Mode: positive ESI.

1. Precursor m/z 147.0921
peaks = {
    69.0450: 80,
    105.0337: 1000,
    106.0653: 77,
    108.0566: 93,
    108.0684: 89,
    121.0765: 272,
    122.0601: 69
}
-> The ion is C9H11N2+. A better scan would help confirm this. Some main peaks are unassigned, so the spectrum may be mixed. Retention time: 1.8 min.

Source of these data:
Organism: Homo sapiens
Mass spectrometer: Q Exactive
Preparation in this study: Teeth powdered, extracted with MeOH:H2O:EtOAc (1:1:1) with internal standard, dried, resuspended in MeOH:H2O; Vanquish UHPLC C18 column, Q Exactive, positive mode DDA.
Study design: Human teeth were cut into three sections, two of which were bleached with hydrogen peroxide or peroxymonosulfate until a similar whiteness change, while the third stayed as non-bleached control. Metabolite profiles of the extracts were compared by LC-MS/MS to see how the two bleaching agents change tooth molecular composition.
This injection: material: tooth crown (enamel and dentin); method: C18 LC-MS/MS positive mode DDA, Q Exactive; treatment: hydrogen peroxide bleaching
Data set: phase 3 300 human teeth samples
